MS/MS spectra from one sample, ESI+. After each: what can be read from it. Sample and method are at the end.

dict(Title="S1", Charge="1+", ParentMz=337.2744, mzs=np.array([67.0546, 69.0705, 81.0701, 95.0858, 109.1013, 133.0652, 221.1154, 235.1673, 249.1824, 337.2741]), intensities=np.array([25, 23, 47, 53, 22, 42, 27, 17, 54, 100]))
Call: Ion formula C21H37O3+; adduct and structure open. Estimated probability 0.97. RT = 11.0 min

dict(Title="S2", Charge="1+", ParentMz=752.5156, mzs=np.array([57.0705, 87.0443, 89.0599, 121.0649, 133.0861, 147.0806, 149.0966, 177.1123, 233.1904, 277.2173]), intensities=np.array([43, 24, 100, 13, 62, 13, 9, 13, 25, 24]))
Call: Assigned ions: 133.0861 C6H13O3+, 89.0599 C4H9O2+. Likely CC(C)(C)CC(C)(C)c1ccc(OCCOCCOCCOCCOCCOCCOCCOCCOCCOCCOCCOCCO)cc1 (C38H70O13, [M+NH4]+). Class: Benzene and substituted derivatives. Estimated probability 0.74. RT = 11.1 min.
Chance of each structure for C38H70O13 [M+NH4]+: CC(C)(C)CC(C)(C)c1ccc(OCCOCCOCCOCCOCCOCCOCCOCCOCCOCCOCCOCCO)cc1: 74%; CCCCCCCCc1ccc(OCCOCCOCCOCCOCCOCCOCCOCCOCCOCCOCCOCCO)cc1: 4%; none of these: 22%

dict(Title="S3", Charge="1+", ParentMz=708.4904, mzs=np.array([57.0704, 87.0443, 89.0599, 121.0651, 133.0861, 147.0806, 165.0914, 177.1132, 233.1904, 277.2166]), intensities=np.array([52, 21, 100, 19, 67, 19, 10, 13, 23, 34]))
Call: Main product ions: 133.0861 C6H13O3+, 89.0599 C4H9O2+. Likely Octoxynol-11, CC(C)(C)CC(C)(C)c1ccc(OCCOCCOCCOCCOCCOCCOCCOCCOCCOCCOCCO)cc1 (C36H66O12, [M+NH4]+). Estimated probability 0.75. RT = 11.1 min.
Chance of each structure for C36H66O12 [M+NH4]+: Octoxynol-11, CC(C)(C)CC(C)(C)c1ccc(OCCOCCOCCOCCOCCOCCOCCOCCOCCOCCOCCO)cc1: 75%; CCCCCCCCc1ccc(OCCOCCOCCOCCOCCOCCOCCOCCOCCOCCOCCO)cc1: 3%; none of these: 22%

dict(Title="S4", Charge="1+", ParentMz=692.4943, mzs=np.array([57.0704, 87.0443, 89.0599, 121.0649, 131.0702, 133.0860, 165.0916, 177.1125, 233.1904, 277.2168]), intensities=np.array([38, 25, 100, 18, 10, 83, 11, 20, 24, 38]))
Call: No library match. Ranked ion formulas (unconfirmed): C36H70NO11+, score 0.57. Top candidate: [M+NH4]+ of C36H66O11. If C36H70NO11+: peaks explained: 133.0860 C6H13O3+, 89.0599 C4H9O2+. RT = 11.1 min

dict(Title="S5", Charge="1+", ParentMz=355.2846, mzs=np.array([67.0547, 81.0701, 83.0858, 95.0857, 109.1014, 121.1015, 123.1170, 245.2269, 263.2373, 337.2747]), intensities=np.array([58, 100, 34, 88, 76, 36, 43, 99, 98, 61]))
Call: Ion C21H39O4+, likely [M+H]+ of C21H38O4; structure open. Estimated probability 0.97. RT = 11.1 min

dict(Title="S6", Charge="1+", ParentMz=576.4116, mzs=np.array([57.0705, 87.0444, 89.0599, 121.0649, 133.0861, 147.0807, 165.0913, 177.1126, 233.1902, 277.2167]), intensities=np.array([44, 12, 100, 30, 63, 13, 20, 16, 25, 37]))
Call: [M+NH4]+ of C30H54O9; best candidate, uncertain: Anapoe-X-114, CC(C)(C)CC(C)(C)c1ccc(OCCOCCOCCOCCOCCOCCOCCOCCO)cc1. Estimated probability 0.54. RT = 11.1 min.
Chance of each structure for C30H54O9 [M+NH4]+: Anapoe-X-114, CC(C)(C)CC(C)(C)c1ccc(OCCOCCOCCOCCOCCOCCOCCOCCO)cc1: 54%; CCCCCCCCc1ccc(OCCOCCOCCOCCOCCOCCOCCOCCO)cc1: 11%; none of these: 35%

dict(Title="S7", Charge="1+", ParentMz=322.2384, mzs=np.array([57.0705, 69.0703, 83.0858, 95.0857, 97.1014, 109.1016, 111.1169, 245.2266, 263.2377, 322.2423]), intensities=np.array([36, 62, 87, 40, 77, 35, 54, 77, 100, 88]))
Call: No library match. Ranked ion formulas (unconfirmed): C19H32NO3+, score 0.90. Top candidate: [M+H]+ of C19H31NO3. Small ions: 111.1169 C8H15+, 109.1016 C8H13+, 97.1014 C7H13+, 95.0857 C7H11+, 83.0858 C6H11+, 69.0703 C5H9+, 57.0705 C4H9+. RT = 11.1 min

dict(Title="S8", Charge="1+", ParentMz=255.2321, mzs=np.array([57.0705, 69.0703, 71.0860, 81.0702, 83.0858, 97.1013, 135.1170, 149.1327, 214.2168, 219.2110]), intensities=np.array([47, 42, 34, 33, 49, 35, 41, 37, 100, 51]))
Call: Fragments: 219.2110 C16H27+, 83.0858 C6H11+, 57.0705 C4H9+. Ion formula C16H31O2+; adduct and structure open. Class: Fatty Acyls. Estimated probability 1.00. RT = 11.1 min

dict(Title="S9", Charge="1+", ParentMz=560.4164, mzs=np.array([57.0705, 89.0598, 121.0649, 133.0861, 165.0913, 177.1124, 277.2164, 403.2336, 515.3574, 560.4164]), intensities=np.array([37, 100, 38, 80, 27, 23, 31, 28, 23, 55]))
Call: [M+NH4]+ of C30H54O8; best candidate, uncertain: CCOCCOCCOCCOCCOCCOCCOCCOc1ccc(C(C)(C)CC(C)(C)C)cc1. Estimated probability 0.56. RT = 11.1 min.
Chance of each structure for C30H54O8 [M+NH4]+: CCOCCOCCOCCOCCOCCOCCOCCOc1ccc(C(C)(C)CC(C)(C)C)cc1: 56%; none of these: 44%

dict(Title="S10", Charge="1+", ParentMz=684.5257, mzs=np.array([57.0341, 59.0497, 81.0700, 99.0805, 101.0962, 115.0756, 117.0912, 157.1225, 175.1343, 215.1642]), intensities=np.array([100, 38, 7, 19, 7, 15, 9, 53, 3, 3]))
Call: Assigned ions: 157.1225 C9H17O2+, 117.0912 C6H13O2+, 115.0756 C6H11O2+, 99.0805 C6H11O+, 59.0497 C3H7O+, 57.0341 C3H5O+. Ion C35H74NO11+, likely [M+NH4]+ of C35H70O11; structure open. Estimated probability 0.90. RT = 11.1 min

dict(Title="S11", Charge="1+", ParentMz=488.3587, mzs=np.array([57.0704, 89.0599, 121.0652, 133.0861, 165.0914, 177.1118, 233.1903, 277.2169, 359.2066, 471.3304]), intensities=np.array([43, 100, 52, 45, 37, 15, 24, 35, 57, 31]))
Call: Likely CC(C)(C)CC(C)(C)c1ccc(OCCOCCOCCOCCOCCOCCO)cc1 (C26H46O7, [M+NH4]+). Class: Benzene and substituted derivatives. Estimated probability 0.77. RT = 11.1 min.
Chance of each structure for C26H46O7 [M+NH4]+: CC(C)(C)CC(C)(C)c1ccc(OCCOCCOCCOCCOCCOCCO)cc1: 77%; none of these: 23%

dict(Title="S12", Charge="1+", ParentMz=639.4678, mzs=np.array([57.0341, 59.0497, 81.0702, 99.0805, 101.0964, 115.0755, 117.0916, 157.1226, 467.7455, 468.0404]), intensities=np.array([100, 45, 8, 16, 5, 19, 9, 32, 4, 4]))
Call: Ion formula probably C33H67O11+. Estimated probability 0.66. RT = 11.1 min.
Chance of each structure: PPG (11), CC(O)COC(C)COC(C)COC(C)COC(C)COC(C)COC(C)COC(C)COC(C)COC(C)COC(C)CO as [M+H-H2O]+: 8%; C=CCOCC(C)OCC(C)OCC(C)OCC(C)OCC(C)OCC(C)OCC(C)OCC(C)OCC(C)OCC(C)O as [M+H]+ (in silico): 6%; C=CCOC(C)COC(C)COC(C)COC(C)COC(C)COC(C)COC(C)COC(C)COC(C)COC(C)CO as [M+H]+ (in silico): 6%; none of these: 80%

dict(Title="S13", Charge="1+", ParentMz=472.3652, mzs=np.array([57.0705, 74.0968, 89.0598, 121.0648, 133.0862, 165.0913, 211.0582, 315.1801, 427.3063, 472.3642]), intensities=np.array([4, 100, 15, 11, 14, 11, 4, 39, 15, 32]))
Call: Ion formula probably C26H50NO6+. Estimated probability 0.59. RT = 11.1 min

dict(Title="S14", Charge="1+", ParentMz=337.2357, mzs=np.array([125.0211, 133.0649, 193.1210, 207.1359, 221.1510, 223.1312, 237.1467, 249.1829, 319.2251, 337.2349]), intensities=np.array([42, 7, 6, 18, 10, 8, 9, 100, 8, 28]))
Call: Ion formula probably C18H34NaO4+. This scan alone may not settle the call. Estimated probability 0.67. RT = 11.2 min

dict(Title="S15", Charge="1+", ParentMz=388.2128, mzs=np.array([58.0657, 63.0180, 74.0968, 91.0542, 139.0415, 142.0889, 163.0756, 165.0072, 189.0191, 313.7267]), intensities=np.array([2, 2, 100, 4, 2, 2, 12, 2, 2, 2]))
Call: Ion formula probably C22H30NO5+. This scan alone may not settle the call. Estimated probability 0.87. RT = 11.2 min

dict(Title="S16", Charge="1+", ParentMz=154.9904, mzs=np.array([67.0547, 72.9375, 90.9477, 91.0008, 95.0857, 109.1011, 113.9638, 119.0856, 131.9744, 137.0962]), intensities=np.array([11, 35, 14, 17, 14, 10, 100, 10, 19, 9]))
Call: Likely iron adduct ion: FeC4H7N2O+. Estimated probability 0.86. RT = 11.2 min

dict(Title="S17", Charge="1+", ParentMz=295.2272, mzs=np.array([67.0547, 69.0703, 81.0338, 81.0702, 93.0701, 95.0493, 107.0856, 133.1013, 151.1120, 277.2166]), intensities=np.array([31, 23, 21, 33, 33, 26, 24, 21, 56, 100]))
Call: Ion C18H31O3+, likely [M+H]+ of C18H30O3; structure open. Estimated probability 0.99. RT = 11.2 min

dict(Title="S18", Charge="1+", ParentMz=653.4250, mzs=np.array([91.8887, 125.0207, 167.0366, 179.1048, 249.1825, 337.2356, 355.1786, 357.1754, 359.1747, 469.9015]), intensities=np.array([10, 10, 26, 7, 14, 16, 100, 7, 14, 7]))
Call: Ion formula probably C34H62NaO10+. Another ion of the same compound would help confirm this. RT = 11.2 min

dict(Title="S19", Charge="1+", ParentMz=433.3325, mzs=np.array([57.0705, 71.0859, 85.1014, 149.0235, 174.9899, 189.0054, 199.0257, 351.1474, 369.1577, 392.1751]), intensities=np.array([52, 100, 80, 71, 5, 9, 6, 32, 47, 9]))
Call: Ion C27H45O4+, likely [M+H]+ of C27H44O4; structure open. This scan alone may not settle the call. Estimated probability 0.86. RT = 11.2 min.
Chance of each structure for C27H44O4 [M+H]+: 2-O-decyl 1-O-nonyl benzene-1,2-dicarboxylate, CCCCCCCCCCOC(=O)c1ccccc1C(=O)OCCCCCCCCC: 23%; CC(C)CCCCCCCOC(=O)c1ccccc1C(=O)OCCCCCCC(C)C: 14%; 1-O-decyl 2-O-(7-methyloctyl) benzene-1,2-dicarboxylate, CCCCCCCCCCOC(=O)c1ccccc1C(=O)OCCCCCCC(C)C: 3%; 2-O-(8-methylnonyl) 1-O-nonyl benzene-1,2-dicarboxylate, CCCCCCCCCOC(=O)c1ccccc1C(=O)OCCCCCCCC(C)C: 3%; none of these: 57%

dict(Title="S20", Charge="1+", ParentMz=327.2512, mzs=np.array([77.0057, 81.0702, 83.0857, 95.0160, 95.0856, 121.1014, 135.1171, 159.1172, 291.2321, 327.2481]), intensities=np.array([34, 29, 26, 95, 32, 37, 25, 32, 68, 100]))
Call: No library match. No formula scored well. Small ions: 121.1014 C9H13+, 95.0856 C7H11+, 83.0857 C6H11+, 81.0702 C6H9+. RT = 11.3 min

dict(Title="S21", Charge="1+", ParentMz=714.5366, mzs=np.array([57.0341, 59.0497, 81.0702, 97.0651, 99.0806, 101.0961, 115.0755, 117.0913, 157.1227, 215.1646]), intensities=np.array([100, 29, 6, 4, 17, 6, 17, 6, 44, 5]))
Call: Peaks explained: 157.1227 C9H17O2+, 117.0913 C6H13O2+, 115.0755 C6H11O2+, 99.0806 C6H11O+, 59.0497 C3H7O+, 57.0341 C3H5O+. Ion formula probably C36H76NO12+. Estimated probability 0.57. RT = 11.3 min.
Chance of each structure for C36H72O12 [M+NH4]+: C=CCOCC(C)OCC(C)OCC(C)OCC(C)OCC(C)OCC(C)OCC(C)OCC(C)OCC(C)OCC(C)OCC(C)O (in silico): 14%; none of these: 86%

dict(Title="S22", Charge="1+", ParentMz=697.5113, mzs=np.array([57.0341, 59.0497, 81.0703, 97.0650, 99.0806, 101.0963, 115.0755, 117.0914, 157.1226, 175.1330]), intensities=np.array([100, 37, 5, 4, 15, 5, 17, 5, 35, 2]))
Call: Ion formula probably C36H73O12+. Estimated probability 0.73. RT = 11.3 min.
Chance of each structure: PPG (12), CC(O)COC(C)COC(C)COC(C)COC(C)COC(C)COC(C)COC(C)COC(C)COC(C)COC(C)COC(C)CO as [M+H-H2O]+: 11%; C=CCOCC(C)OCC(C)OCC(C)OCC(C)OCC(C)OCC(C)OCC(C)OCC(C)OCC(C)OCC(C)OCC(C)O as [M+H]+ (in silico): 6%; C=CCOC(C)COC(C)COC(C)COC(C)COC(C)COC(C)COC(C)COC(C)COC(C)COC(C)COC(C)CO as [M+H]+ (in silico): 5%; C=CCOCC(C)OCC(C)OCC(C)OCC(C)OCC(C)O as [2M+H]+: 5%; none of these: 73%

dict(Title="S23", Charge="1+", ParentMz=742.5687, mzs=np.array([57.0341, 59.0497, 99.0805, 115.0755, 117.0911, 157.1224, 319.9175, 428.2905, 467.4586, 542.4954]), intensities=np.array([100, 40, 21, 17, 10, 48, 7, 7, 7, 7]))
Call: Ion formula probably C38H80NO12+. Estimated probability 0.68. RT = 11.3 min.
Chance of each structure for C38H76O12 [M+NH4]+: C=CCOC(C)COC(C)COC(C)COC(C)COC(C)COC(C)COC(C)COC(C)COC(C)COC(C)COC(C)COCC (in silico): 14%; none of these: 86%

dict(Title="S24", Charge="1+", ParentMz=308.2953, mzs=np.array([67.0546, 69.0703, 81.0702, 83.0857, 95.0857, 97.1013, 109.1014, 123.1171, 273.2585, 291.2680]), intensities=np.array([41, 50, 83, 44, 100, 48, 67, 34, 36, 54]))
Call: A weak lead: FA 20:2 amide, C20H37NO, [M+H]+. Estimated probability 0.59. RT = 11.3 min

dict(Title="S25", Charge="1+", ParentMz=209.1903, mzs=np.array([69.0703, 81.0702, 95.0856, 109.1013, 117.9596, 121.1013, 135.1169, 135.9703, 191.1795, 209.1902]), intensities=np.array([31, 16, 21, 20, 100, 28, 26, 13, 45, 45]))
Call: Assigned ions: 191.1795 C14H23+, 135.1169 C10H15+, 121.1013 C9H13+, 109.1013 C8H13+, 95.0856 C7H11+, 69.0703 C5H9+. Ion formula C14H25O+; adduct and structure open. Estimated probability 1.00. RT = 11.3 min

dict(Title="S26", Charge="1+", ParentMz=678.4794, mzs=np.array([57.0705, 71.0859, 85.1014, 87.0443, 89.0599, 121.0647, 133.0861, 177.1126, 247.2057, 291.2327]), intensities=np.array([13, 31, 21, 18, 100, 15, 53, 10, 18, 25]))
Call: Tentatively CC(C)CCCCCCc1ccc(OCCOCCOCCOCCOCCOCCOCCOCCOCCOCCO)cc1 or a related isomer (C35H64O11, [M+NH4]+). Class: Phenol ethers. Estimated probability 0.52. RT = 11.3 min.
Chance of each structure for C35H64O11 [M+NH4]+: CCCCCCCCCc1ccc(OCCOCCOCCOCCOCCOCCOCCOCCOCCOCCO)cc1: 29%; CCCCCCC(C)(C)c1ccc(OCCOCCOCCOCCOCCOCCOCCOCCOCCOCCO)cc1: 14%; CC(C)C(C)CC(C)(C)c1ccc(OCCOCCOCCOCCOCCOCCOCCOCCOCCOCCO)cc1: 6%; CC(C)CCCCCCc1ccc(OCCOCCOCCOCCOCCOCCOCCOCCOCCOCCO)cc1: 3%; none of these: 48%

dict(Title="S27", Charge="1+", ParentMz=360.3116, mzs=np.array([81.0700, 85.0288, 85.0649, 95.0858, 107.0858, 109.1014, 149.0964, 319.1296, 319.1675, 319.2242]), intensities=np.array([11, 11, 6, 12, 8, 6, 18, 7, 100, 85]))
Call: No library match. No formula scored well. Small ions: 149.0964 C10H13O+, 109.1014 C8H13+, 107.0858 C8H11+, 95.0858 C7H11+, 85.0649 C5H9O+, 85.0288 C4H5O2+, 81.0700 C6H9+. RT = 11.3 min

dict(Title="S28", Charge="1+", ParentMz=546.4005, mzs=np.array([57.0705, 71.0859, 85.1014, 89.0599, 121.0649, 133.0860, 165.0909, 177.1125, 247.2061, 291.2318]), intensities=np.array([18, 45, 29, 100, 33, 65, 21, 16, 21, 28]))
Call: Fragments: 291.2318 C19H31O2+, 247.2061 C17H27O+, 165.0909 C10H13O2+, 121.0649 C8H9O+, 85.1014 C6H13+, 71.0859 C5H11+. [M+NH4]+ of C29H52O8; best candidate, uncertain: CCCCCCCCCc1ccc(OCCOCCOCCOCCOCCOCCOCCO)cc1. Class: Phenol ethers. Estimated probability 0.55. RT = 11.4 min.
Chance of each structure for C29H52O8 [M+NH4]+: CCCCCCCCCc1ccc(OCCOCCOCCOCCOCCOCCOCCO)cc1: 55%; CCCCCCC(C)(C)c1ccc(OCCOCCOCCOCCOCCOCCOCCO)cc1: 9%; CCC(C)CCC(CC)c1ccc(OCCOCCOCCOCCOCCOCCOCCO)cc1: 4%; none of these: 32%

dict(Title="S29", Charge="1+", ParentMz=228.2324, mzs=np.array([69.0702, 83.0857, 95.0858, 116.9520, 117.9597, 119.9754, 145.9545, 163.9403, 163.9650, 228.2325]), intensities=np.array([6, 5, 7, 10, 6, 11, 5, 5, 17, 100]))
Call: Ion formula C14H30NO+; adduct and structure open. RT = 11.4 min

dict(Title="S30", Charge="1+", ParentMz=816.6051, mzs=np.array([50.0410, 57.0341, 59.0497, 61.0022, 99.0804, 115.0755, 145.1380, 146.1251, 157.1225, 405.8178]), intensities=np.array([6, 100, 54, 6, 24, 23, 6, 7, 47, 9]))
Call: Main product ions: 157.1225 C9H17O2+, 59.0497 C3H7O+, 57.0341 C3H5O+. Ion formula probably C41H86NO14+. Estimated probability 0.66. RT = 11.4 min

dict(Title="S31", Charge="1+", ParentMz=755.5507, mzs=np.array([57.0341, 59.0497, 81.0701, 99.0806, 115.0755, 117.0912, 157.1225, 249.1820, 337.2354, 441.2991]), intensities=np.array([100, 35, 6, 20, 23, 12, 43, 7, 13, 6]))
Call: Ion formula probably C39H79O13+. Another ion of the same compound would help confirm this. Estimated probability 0.71. RT = 11.4 min

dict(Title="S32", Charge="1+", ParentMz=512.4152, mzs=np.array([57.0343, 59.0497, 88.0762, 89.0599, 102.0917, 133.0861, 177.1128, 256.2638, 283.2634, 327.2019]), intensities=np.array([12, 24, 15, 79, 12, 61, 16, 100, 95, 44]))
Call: Ion formula probably C26H58NO8+. Estimated probability 0.89. RT = 11.4 min

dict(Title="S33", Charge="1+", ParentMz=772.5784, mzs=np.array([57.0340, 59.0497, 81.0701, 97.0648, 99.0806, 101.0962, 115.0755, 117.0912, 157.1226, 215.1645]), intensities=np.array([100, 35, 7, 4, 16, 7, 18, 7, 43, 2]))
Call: Main product ions: 157.1226 C9H17O2+, 57.0340 C3H5O+. Ion C39H82NO13+, likely [M+NH4]+ of C39H78O13; structure open. Estimated probability 0.82. RT = 11.4 min.
Chance of each structure for C39H78O13 [M+NH4]+: C=CCOCC(C)OCC(C)OCC(C)OCC(C)OCC(C)OCC(C)OCC(C)OCC(C)OCC(C)OCC(C)OCC(C)OCC(C)O (in silico): 13%; C=CCOC(C)COC(C)COC(C)COC(C)COC(C)COC(C)COC(C)COC(C)COC(C)COC(C)COC(C)COC(C)CO (in silico): 6%; none of these: 81%

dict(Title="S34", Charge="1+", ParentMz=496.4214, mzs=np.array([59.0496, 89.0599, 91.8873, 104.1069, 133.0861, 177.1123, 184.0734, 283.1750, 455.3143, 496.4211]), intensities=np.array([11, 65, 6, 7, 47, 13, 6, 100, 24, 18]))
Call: Peaks explained: 283.1750 C12H27O7+, 59.0496 C3H7O+. Ion C26H58NO7+, likely [M+NH4]+ of C26H54O7; structure open. Estimated probability 0.88. RT = 11.5 min.
Chance of each structure for C26H54O7 [M+NH4]+: 3,6,9,12,15,18-Hexaoxadotriacontan-1-ol, CCCCCCCCCCCCCCOCCOCCOCCOCCOCCOCCO: 30%; CCCCCCCCCCCCC(C)OCCOCCOCCOCCOCCOCCO (in silico): 7%; none of these: 63%

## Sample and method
Instrument: Q Exactive
Method: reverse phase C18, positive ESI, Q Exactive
Material: Burger
Extract: methanol-water 1:1
Project: Burger ingredients common human diet
